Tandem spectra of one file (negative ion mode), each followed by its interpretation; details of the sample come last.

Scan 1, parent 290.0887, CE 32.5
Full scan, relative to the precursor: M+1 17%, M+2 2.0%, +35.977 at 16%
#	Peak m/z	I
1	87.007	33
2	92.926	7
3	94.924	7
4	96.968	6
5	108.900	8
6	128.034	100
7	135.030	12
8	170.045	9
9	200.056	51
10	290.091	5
Composition C11H16NO8-; not identified further. A better scan would help confirm this. RT = 0.2 min

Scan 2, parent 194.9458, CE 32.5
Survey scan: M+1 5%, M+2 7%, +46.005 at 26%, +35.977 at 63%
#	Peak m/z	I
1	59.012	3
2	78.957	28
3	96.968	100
Reads as inorganic or metal-containing ion. RT = 0.3 min

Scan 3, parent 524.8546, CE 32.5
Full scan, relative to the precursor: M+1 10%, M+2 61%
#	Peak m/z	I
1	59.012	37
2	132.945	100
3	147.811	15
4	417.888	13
Reads as inorganic or metal-containing ion. RT = 0.4 min

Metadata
Source: Homo sapiens
Instrument: Thermo Q Exactive Orbitrap
Preparation in this study: 10 uL whole blood extracted with 90 uL cold methanol, vortexed, centrifuged. Reversed-phase C18 (Kinetex), Q Exactive Orbitrap, positive and negative modes, full MS 125-1500 m/z, top 10 data-dependent MS2.
Sample: extract: methanol; method: reversed-phase C18, negative mode; clinical group: maple syrup urine disease; material: whole blood; sample source: Whole blood
Project: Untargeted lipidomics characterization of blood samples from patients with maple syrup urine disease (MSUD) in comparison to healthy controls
